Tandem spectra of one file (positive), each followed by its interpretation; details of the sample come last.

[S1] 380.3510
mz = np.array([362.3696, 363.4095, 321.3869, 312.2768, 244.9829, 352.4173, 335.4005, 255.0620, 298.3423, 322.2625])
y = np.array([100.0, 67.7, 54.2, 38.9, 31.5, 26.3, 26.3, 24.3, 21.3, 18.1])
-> Tentative composition C22H47NNaO2+. Another ion of the same compound would help confirm this. Some main peaks are unassigned, so the spectrum may be mixed. Retention time: 33.2 min.

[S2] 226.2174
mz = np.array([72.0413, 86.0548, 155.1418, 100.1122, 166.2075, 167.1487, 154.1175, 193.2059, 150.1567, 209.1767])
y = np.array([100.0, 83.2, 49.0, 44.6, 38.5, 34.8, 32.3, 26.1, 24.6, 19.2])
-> Tentative composition C14H28NO+. This scan alone may not settle the call. Some main peaks are unassigned, so the spectrum may be mixed. Retention time: 33.2 min.

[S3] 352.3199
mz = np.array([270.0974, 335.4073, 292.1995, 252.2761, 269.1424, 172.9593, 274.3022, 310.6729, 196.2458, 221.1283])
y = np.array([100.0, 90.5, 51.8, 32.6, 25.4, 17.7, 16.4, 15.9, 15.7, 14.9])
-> Tentative composition C20H43NNaO2+. Another ion of the same compound would help confirm this. Some main peaks are unassigned, so the spectrum may be mixed. Retention time: 33.3 min.

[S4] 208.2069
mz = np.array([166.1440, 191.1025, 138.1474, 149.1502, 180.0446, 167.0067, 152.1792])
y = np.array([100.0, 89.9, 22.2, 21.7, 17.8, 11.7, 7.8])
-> Tentative composition C14H26N+. Some main peaks are unassigned, so the spectrum may be mixed. Retention time: 33.3 min.

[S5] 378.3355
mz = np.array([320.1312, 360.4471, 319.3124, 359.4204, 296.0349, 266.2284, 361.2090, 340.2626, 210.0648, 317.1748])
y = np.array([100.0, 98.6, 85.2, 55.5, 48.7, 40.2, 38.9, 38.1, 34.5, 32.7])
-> Ion formula C22H45NNaO2+; adduct and structure open. Another ion of the same compound would help confirm this. Some main peaks are unassigned, so the spectrum may be mixed. Retention time: 33.4 min.

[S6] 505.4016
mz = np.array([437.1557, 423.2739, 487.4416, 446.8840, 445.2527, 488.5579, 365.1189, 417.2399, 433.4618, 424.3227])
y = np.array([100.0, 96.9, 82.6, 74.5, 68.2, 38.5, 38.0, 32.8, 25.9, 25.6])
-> Tentative composition C30H53N2O4+. This scan alone may not settle the call. Some main peaks are unassigned, so the spectrum may be mixed. Retention time: 33.4 min.

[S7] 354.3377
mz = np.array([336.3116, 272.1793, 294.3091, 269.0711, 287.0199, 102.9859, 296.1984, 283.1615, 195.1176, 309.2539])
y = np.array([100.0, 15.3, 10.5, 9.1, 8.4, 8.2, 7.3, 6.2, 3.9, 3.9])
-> Tentative composition C22H44NO2+. This scan alone may not settle the call. Some main peaks are unassigned, so the spectrum may be mixed. Retention time: 33.6 min.

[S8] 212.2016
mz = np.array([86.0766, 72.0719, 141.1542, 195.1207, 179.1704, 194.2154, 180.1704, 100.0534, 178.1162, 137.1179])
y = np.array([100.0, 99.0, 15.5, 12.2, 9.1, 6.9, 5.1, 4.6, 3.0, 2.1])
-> Tentative composition C13H26NO+. Some main peaks are unassigned, so the spectrum may be mixed. Retention time: 33.7 min.

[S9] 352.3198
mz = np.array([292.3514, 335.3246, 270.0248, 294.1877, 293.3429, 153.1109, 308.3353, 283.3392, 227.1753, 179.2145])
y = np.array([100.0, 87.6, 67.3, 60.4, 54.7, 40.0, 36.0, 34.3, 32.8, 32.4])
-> Tentative composition C20H43NNaO2+. Another ion of the same compound would help confirm this. Some main peaks are unassigned, so the spectrum may be mixed. Retention time: 33.7 min.

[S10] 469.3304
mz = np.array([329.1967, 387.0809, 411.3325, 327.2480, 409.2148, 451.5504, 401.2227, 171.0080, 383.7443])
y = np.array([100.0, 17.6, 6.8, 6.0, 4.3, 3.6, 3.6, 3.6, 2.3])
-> Tentative composition C28H46NaO4+. This scan alone may not settle the call. Some main peaks are unassigned, so the spectrum may be mixed. Retention time: 33.8 min.

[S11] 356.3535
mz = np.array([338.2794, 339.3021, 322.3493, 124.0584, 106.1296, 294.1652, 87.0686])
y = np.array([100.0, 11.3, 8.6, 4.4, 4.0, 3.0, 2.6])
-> Tentative composition C22H46NO2+. Some main peaks are unassigned, so the spectrum may be mixed. Retention time: 33.8 min.

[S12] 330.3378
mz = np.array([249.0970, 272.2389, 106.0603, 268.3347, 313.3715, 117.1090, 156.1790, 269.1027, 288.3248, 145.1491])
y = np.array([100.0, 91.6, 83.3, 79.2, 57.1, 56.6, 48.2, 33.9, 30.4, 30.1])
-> Tentative composition C20H44NO2+. Some main peaks are unassigned, so the spectrum may be mixed. Retention time: 33.8 min.

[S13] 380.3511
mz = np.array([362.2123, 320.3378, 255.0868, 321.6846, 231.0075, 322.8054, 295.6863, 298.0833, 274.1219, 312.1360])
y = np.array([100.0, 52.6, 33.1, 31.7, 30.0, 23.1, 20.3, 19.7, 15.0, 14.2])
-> Tentative composition C22H47NNaO2+. Another ion of the same compound would help confirm this. Some main peaks are unassigned, so the spectrum may be mixed. Retention time: 33.8 min.

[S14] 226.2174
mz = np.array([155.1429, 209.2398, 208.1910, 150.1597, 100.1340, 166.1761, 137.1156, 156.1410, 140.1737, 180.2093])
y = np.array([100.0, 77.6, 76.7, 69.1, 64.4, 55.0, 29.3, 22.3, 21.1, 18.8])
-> Tentative composition C14H28NO+. Some main peaks are unassigned, so the spectrum may be mixed. Retention time: 33.9 min.

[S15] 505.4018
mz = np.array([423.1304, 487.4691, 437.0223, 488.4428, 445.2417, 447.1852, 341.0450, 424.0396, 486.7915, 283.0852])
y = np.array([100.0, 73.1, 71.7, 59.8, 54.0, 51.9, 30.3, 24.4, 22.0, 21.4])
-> Tentative composition C30H53N2O4+. This scan alone may not settle the call. Some main peaks are unassigned, so the spectrum may be mixed. Retention time: 33.9 min.

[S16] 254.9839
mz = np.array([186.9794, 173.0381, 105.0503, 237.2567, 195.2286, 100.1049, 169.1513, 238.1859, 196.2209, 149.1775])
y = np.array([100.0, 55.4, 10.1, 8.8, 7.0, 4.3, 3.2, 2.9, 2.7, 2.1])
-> Reads as salt cluster ion (C5H7O6Na4+). This scan alone may not settle the call. Estimated probability 0.95. Retention time: 33.9 min.

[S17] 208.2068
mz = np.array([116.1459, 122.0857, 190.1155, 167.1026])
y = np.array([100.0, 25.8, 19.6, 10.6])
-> Tentative composition C14H26N+. Some main peaks are unassigned, so the spectrum may be mixed. Retention time: 33.9 min.

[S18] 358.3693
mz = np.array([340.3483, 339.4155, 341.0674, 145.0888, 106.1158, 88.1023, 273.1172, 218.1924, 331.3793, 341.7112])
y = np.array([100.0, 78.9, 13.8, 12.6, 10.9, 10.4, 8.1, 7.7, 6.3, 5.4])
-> Tentative composition C22H48NO2+. Retention time: 34.0 min.

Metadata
Species: Homo sapiens
Acquired on: LTQ Orbitrap Velos
Preparation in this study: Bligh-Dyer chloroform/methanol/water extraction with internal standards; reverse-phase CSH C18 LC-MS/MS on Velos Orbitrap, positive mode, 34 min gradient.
Sample: treatment: viral protein NSP10 plasmid; strain: HEK293T; time: 48 h; material: cells
Study: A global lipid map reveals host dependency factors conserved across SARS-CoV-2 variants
